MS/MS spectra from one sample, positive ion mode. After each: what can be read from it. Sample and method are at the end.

MsmsSpectrum(Id=1, ParentMz=524.2982, Z="1+", moz=[86.0964, 88.0392, 104.1068, 106.0498, 124.9998, 155.0102, 184.0732, 185.0767, 339.2888], intensity=[106, 123, 55, 66, 44, 60, 999, 62, 109], ion=["C5H12N+", "C3H6NO2+", "C5H14NO+", "C3H8NO3+", "C2H6O4P+", "C3H8O5P+", "C5H15NO4P+", "", "C21H39O3+"])
-> Tentatively the lipid PC 16:1;O (C24H46NO9P, [M+H]+). Confidence 0.67. Elutes at 323 s.

MsmsSpectrum(Id=2, ParentMz=590.4261, Z="1+", moz=[57.0703, 71.0858, 85.1012, 87.0441, 89.0597, 90.0631, 121.0649, 133.0860, 147.0806, 149.0963, 165.0909, 177.1123, 209.1173, 247.2052, 248.2080, 291.2308, 292.2349, 335.2571, 447.2565, 447.3478, 573.3991, 574.4030], intensity=[169, 358, 212, 128, 999, 47, 235, 681, 91, 45, 168, 199, 66, 215, 49, 280, 55, 51, 59, 50, 101, 49], ion=["C4H9+", "C5H11+", "C6H13+", "C4H7O2+", "", "", "C8H9O+", "", "C10H11O+", "C10H13O+", "C10H13O2+", "", "C12H17O3+", "C17H27O+", "", "C19H31O2+", "", "", "C22H39O9+", "C28H47O4+", "C31H57O9+", ""])
-> Tentatively CCCCCCCCCc1ccc(OCCOCCOCCOCCOCCOCCOCCOCCO)cc1 or a related isomer (C31H56O9, [M+NH4]+). Class: Phenol ethers. Confidence 0.52. Elutes at 326 s.
Candidates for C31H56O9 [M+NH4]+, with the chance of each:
- CCCCCCCCCc1ccc(OCCOCCOCCOCCOCCOCCOCCOCCO)cc1 30%
- CCCCCCC(C)(C)c1ccc(OCCOCCOCCOCCOCCOCCOCCOCCO)cc1 20%
- other 50%

MsmsSpectrum(Id=3, ParentMz=526.3125, Z="1+", moz=[57.0703, 60.0448, 71.0858, 81.0700, 85.1012, 86.0964, 88.0393, 95.0854, 97.1012, 98.9841, 104.1069, 105.1103, 106.0499, 155.0103, 173.0210, 184.0734, 185.0770, 186.0779, 341.3047, 342.3080, 354.2998, 421.2711], intensity=[172, 70, 167, 68, 115, 155, 603, 116, 67, 118, 815, 223, 307, 349, 75, 881, 253, 71, 999, 298, 82, 108], ion=["C4H9+", "C2H6NO+", "C5H11+", "C6H9+", "C6H13+", "C5H12N+", "C3H6NO2+", "C7H11+", "C7H13+", "H4O4P+", "C5H14NO+", "", "C3H8NO3+", "C3H8O5P+", "C3H10O6P+", "C5H15NO4P+", "", "", "C21H41O3+", "", "C21H40NO3+", "C21H42O6P+"])
-> Tentatively the lipid LPS 18:0 (C24H48NO9P, [M+H]+). This scan alone may not settle the call. Confidence 0.63. Elutes at 330 s.

MsmsSpectrum(Id=4, ParentMz=557.2869, Z="1+", moz=[67.0545, 79.0543, 81.0700, 91.0542, 93.0699, 95.0855, 98.9841, 105.0699, 107.0855, 117.0699, 119.0856, 121.1013, 129.0700, 131.0857, 133.1013, 145.1013, 155.0104, 157.1011, 159.1169, 171.1167, 173.0210, 385.2735], intensity=[437, 411, 379, 470, 509, 348, 999, 354, 236, 258, 343, 183, 182, 376, 237, 270, 843, 183, 185, 187, 327, 513], ion=["C5H7+", "C6H7+", "C6H9+", "C7H7+", "C7H9+", "C7H11+", "H4O4P+", "C8H9+", "C8H11+", "C9H9+", "C9H11+", "C9H13+", "C10H9+", "C10H11+", "C10H13+", "C11H13+", "C3H8O5P+", "C12H13+", "C12H15+", "C13H15+", "C3H10O6P+", ""])
-> Tentatively the lipid LPG 22:6 (C28H45O9P, [M+H]+). Confidence 0.63. Elutes at 323 s.

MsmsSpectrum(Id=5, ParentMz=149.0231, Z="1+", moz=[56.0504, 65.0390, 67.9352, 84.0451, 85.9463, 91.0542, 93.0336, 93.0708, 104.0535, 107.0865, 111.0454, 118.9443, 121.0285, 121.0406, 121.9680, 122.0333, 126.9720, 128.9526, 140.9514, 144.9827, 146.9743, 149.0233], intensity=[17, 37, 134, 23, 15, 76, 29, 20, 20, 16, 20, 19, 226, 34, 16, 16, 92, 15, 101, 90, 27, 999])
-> Ion formula probably C8H5O3+. Elutes at 325 s.

MsmsSpectrum(Id=6, ParentMz=297.2416, Z="1+", moz=[57.0703, 62.0604, 67.0545, 69.0702, 71.0858, 81.0700, 83.0856, 93.0699, 95.0855, 97.1012, 99.0804, 107.0855, 109.1012, 121.1012, 123.1168, 135.1170, 147.1170, 165.1274, 243.2105, 261.2209, 279.2312, 280.2386], intensity=[119, 999, 323, 224, 566, 619, 199, 137, 658, 173, 629, 178, 385, 205, 184, 167, 455, 122, 157, 168, 623, 158], ion=["C4H9+", "", "C5H7+", "C5H9+", "C5H11+", "C6H9+", "C6H11+", "C7H9+", "C7H11+", "C7H13+", "C6H11O+", "C8H11+", "C8H13+", "C9H13+", "C9H15+", "C10H15+", "C11H15+", "C11H17O+", "C18H27+", "C18H29O+", "C18H31O2+", ""])
-> Composition C18H33O3+; not identified further. Confidence 1.00. Elutes at 323 s.

MsmsSpectrum(Id=7, ParentMz=434.2066, Z="1+", moz=[67.0546, 81.0700, 95.0856, 98.9842, 155.0102, 183.0419, 184.0734, 309.2413, 344.1388, 358.1551, 359.1619, 360.1682, 374.1861, 375.1894, 386.1492, 387.1560, 404.1603, 405.1638, 416.1971, 419.1839, 420.1864, 434.2072], intensity=[49, 70, 75, 72, 126, 223, 159, 214, 64, 43, 99, 61, 124, 48, 123, 43, 999, 348, 60, 309, 95, 452], ion=["C5H7+", "C6H9+", "C7H11+", "", "", "", "C9H12O4+•", "", "C21H18N3O2+", "C22H20N3O2+", "", "", "C23H24N3O2+", "", "C23H20N3O3+", "", "C23H22N3O4+", "", "C25H26N3O3+", "C24H25N3O4+•", "", "C25H28N3O4+ (precursor)"])
-> Likely formula C25H27N3O4 ([M+H]+, ion C25H28N3O4+). Confidence 0.78. Elutes at 324 s.

MsmsSpectrum(Id=8, ParentMz=83.0604, Z="1+", moz=[55.0548, 56.0500, 83.0605], intensity=[46, 999, 519], ion=["", "C3H6N+", "C4H7N2+ (precursor)"])
-> Likely formula C4H6N2 ([M+H]+, ion C4H7N2+). Confidence 0.83. Elutes at 325 s.
Candidates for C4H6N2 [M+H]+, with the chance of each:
- Fomepizole, Cc1cn[nH]c1 29%
- 4-methylimidazole, Cc1cnc[nH]1 8%
- 1-Methylimidazole, Cn1ccnc1 8%
- 2-Methylimidazole, Cc1ncc[nH]1 4%
- other 51%

MsmsSpectrum(Id=9, ParentMz=458.3472, Z="1+", moz=[57.0703, 71.0858, 85.1012, 89.0597, 93.0698, 119.0857, 121.0649, 122.0682, 133.0860, 134.0893, 147.0804, 165.0909, 166.0944, 177.1120, 209.1171, 227.1283, 247.2055, 291.2307, 315.1796, 316.1834, 441.3208, 442.3239], intensity=[195, 458, 291, 999, 70, 53, 716, 72, 626, 57, 101, 492, 51, 119, 183, 53, 141, 171, 881, 174, 232, 84], ion=["C4H9+", "C5H11+", "C6H13+", "", "C7H9+", "C9H11+", "C8H9O+", "", "", "", "C10H11O+", "C10H13O2+", "", "", "C12H17O3+", "C12H19O4+", "C17H27O+", "", "C16H27O6+", "", "C25H45O6+", ""])
-> Tentatively CCCCCCCCCc1ccc(OCCOCCOCCOCCOCCO)cc1 or a related isomer (C25H44O6, [M+NH4]+). Confidence 0.51. Elutes at 328 s.
Candidates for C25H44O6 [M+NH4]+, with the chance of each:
- CCCCCCC(C)(C)c1ccc(OCCOCCOCCOCCOCCO)cc1 28%
- CCCCCCCCCc1ccc(OCCOCCOCCOCCOCCO)cc1 14%
- other 58%

MsmsSpectrum(Id=10, ParentMz=463.3035, Z="1+", moz=[57.0706, 69.0706, 71.0860, 81.0706, 83.0863, 85.1016, 95.0865, 97.1019, 98.9840, 104.1081, 109.1021, 111.0424, 127.0157, 155.0105, 183.0420, 184.0735, 292.3033, 310.3142, 311.2614, 337.1682, 339.2891, 463.3029], intensity=[8, 21, 14, 21, 21, 8, 31, 11, 42, 10, 10, 10, 38, 81, 180, 46, 28, 20, 12, 21, 115, 999], ion=["C4H9+", "C5H9+", "C5H11+", "C6H9+", "C6H11+", "C6H13+", "C7H11+", "C7H13+", "", "", "C8H13+", "C4H8NaO2+", "", "", "", "C9H12O4+•", "", "", "", "", "", "C25H44NaO6+ (precursor)"])
-> Tentatively CCCCCCCCCc1ccc(OCCOCCOCCOCCOCCO)cc1 or a related isomer (C25H44O6, [M+Na]+). Another ion of the same compound would help confirm this. Confidence 0.51. Elutes at 329 s.

MsmsSpectrum(Id=11, ParentMz=574.3133, Z="1+", moz=[67.0545, 79.0543, 81.0699, 88.0393, 91.0541, 93.0698, 95.0855, 98.9841, 105.0698, 106.0499, 107.0855, 119.0856, 121.1012, 131.0856, 133.1012, 155.0103, 173.0209, 184.0733, 313.2727, 385.2733, 389.3047, 390.3079], intensity=[305, 190, 340, 999, 213, 317, 306, 537, 236, 588, 170, 239, 195, 191, 184, 432, 288, 274, 363, 197, 556, 206], ion=["C5H7+", "C6H7+", "C6H9+", "C3H6NO2+", "C7H7+", "C7H9+", "C7H11+", "H4O4P+", "C8H9+", "C3H8NO3+", "C8H11+", "C9H11+", "C9H13+", "C10H11+", "C10H13+", "C3H8O5P+", "C3H10O6P+", "C5H15NO4P+", "C19H37O3+", "", "C25H41O3+", ""])
-> Tentatively the lipid LPS 22:4 (C28H48NO9P, [M+H]+). Confidence 0.67. Elutes at 323 s.

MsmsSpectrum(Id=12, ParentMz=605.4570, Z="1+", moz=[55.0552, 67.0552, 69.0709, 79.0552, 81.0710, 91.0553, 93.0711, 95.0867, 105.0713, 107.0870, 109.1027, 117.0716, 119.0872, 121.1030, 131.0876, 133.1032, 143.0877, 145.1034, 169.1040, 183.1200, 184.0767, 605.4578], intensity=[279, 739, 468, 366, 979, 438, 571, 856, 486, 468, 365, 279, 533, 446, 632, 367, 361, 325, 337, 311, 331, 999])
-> Small ions: 91.0553 C7H7+, 81.0710 C6H9+, 79.0552 C6H7+, 69.0709 C5H9+, 67.0552 C5H7+, 55.0552 C4H7+. Elutes at 321 s.

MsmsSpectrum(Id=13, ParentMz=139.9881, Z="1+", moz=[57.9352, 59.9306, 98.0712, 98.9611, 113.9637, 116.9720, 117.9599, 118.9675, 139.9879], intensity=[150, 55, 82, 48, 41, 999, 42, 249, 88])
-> Likely inorganic or metal-containing ion. Confidence 0.80. Elutes at 328 s.

MsmsSpectrum(Id=14, ParentMz=502.3738, Z="1+", moz=[57.0703, 71.0858, 85.1012, 87.0441, 89.0597, 90.0630, 93.0699, 121.0649, 133.0861, 134.0895, 147.0806, 165.0910, 177.1123, 209.1172, 247.2050, 291.2311, 292.2345, 359.2065, 360.2100, 447.3476, 485.3476, 486.3514], intensity=[175, 373, 235, 87, 999, 50, 67, 418, 634, 46, 103, 336, 179, 131, 189, 254, 54, 421, 101, 51, 223, 72], ion=["C4H9+", "C5H11+", "C6H13+", "C4H7O2+", "", "", "C7H9+", "C8H9O+", "", "", "C10H11O+", "C10H13O2+", "", "C12H17O3+", "C17H27O+", "", "", "C18H31O7+", "", "", "C27H49O7+", ""])
-> Tentatively CCCCCCCCCc1ccc(OCCOCCOCCOCCOCCOCCO)cc1 or a related isomer (C27H48O7, [M+NH4]+). Confidence 0.51. Elutes at 327 s.
Candidates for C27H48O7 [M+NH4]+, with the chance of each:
- CCCCCCC(C)(C)c1ccc(OCCOCCOCCOCCOCCOCCO)cc1 21%
- CCCCCCCCCc1ccc(OCCOCCOCCOCCOCCOCCO)cc1 14%
- other 65%

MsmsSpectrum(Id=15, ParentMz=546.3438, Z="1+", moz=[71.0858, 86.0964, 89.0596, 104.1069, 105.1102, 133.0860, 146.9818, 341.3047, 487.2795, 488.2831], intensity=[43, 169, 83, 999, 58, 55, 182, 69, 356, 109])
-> Small ions: 104.1069 C5H14NO+, 89.0596 C4H9O2+, 86.0964 C5H12N+. Elutes at 328 s.

MsmsSpectrum(Id=16, ParentMz=539.2762, Z="1+", moz=[67.0545, 79.0544, 81.0700, 91.0542, 93.0698, 95.0855, 98.9841, 104.1070, 105.0699, 117.0698, 119.0856, 131.0856, 133.1014, 145.1013, 155.0104, 159.1167, 171.1168, 184.0735, 264.2679, 293.2256, 311.2362, 385.2731], intensity=[175, 171, 206, 195, 210, 166, 535, 131, 177, 168, 191, 255, 132, 177, 999, 132, 155, 273, 222, 157, 232, 171], ion=["C5H7+", "C6H7+", "C6H9+", "C7H7+", "C7H9+", "C7H11+", "H4O4P+", "", "C8H9+", "C9H9+", "C9H11+", "C10H11+", "C10H13+", "C11H13+", "C3H8O5P+", "C12H15+", "C13H15+", "C9H12O4+•", "", "", "", ""])
-> Tentatively the lipid LPG 22:6 (C28H45O9P, [M+H-H2O]+). Another ion of the same compound would help confirm this. Confidence 0.54. Elutes at 322 s.

MsmsSpectrum(Id=17, ParentMz=289.1685, Z="1+", moz=[181.0847, 182.0947, 183.1046, 197.1074, 198.1152, 199.1186, 289.1681], intensity=[57, 50, 85, 130, 896, 154, 999], ion=["", "", "", "C13H13N2+", "C13H14N2+•", "", "C20H21N2+ (precursor)"])
-> Tentatively DTPD, Cc1ccccc1Nc1ccc(Nc2ccccc2C)cc1 (C20H20N2, [M+H]+). Confidence 0.68. Elutes at 328 s.
Candidates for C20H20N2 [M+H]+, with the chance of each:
- DTPD, Cc1ccccc1Nc1ccc(Nc2ccccc2C)cc1 68%
- 1-N,4-N-bis(4-methylphenyl)benzene-1,4-diamine, Cc1ccc(Nc2ccc(Nc3ccc(C)cc3)cc2)cc1 8%
- 1-N,4-N-bis(3-methylphenyl)benzene-1,4-diamine, Cc1cccc(Nc2ccc(Nc3cccc(C)c3)cc2)c1 3%
- other 21%

MsmsSpectrum(Id=18, ParentMz=287.1532, Z="1+", moz=[57.0703, 69.0707, 71.0858, 85.1013, 95.0865, 109.1024, 180.0808, 181.0885, 182.0952, 183.1050, 195.0945, 198.1154, 287.1537], intensity=[217, 51, 146, 101, 44, 43, 999, 652, 118, 54, 41, 258, 171], ion=["C4H9+", "C5H9+", "C5H11+", "", "C7H11+", "", "C13H10N+", "C13H11N+•", "C13H12N+", "", "", "C13H14N2+•", "C20H19N2+ (precursor)"])
-> Ion formula probably C20H19N2+. Confidence 0.72. Elutes at 330 s.

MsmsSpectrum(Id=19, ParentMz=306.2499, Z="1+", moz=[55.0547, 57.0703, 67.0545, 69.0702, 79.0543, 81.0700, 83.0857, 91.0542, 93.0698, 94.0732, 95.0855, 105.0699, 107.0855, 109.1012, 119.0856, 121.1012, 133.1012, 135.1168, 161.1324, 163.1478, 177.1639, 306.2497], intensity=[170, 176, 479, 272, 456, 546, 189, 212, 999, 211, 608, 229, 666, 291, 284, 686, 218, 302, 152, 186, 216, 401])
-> Small ions: 109.1012 C8H13+, 105.0699 C8H9+, 95.0855 C7H11+, 93.0698 C7H9+, 91.0542 C7H7+, 83.0857 C6H11+, 81.0700 C6H9+, 79.0543 C6H7+, 69.0702 C5H9+, 67.0545 C5H7+, 57.0703 C4H9+, 55.0547 C4H7+. Elutes at 324 s.

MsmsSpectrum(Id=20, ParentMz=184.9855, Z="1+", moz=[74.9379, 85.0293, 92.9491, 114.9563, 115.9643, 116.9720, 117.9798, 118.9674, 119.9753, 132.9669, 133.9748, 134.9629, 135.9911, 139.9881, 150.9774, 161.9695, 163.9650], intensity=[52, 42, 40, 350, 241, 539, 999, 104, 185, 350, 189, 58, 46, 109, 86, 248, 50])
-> Likely inorganic or metal-containing ion. Confidence 0.80. Elutes at 325 s.

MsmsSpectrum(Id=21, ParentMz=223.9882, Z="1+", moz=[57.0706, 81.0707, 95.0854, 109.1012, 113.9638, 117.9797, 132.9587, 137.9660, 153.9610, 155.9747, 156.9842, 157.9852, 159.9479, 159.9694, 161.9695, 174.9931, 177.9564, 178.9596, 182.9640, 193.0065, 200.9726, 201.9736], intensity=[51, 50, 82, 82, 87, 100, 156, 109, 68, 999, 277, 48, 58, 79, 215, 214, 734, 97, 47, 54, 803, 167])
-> Likely inorganic or metal-containing ion. Confidence 0.80. Elutes at 331 s.

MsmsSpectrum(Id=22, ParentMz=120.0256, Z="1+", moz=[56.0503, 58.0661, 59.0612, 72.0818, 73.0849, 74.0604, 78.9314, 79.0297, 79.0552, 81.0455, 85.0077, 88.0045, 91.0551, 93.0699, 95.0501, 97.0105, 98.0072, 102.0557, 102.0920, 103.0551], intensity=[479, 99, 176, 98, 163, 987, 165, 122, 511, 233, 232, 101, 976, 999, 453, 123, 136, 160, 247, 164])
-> No annotation. Elutes at 327 s.

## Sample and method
Organism: Mus musculus
Acquired on: Q-Exactive
Study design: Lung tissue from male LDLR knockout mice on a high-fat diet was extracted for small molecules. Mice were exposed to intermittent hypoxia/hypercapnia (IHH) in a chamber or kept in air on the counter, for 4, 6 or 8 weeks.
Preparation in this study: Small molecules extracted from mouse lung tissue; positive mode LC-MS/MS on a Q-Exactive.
Sample metadata: treatment: air control; material: lung tissue; method: positive mode LC-MS/MS, Q-Exactive; genotype: LDLR knockout; latitude and longitude as deposited: 32.84 N, 117.26 W; setting: On counter; time: 4 weeks; medium: high-fat diet
Project: Mouse Lung Tissue Extract
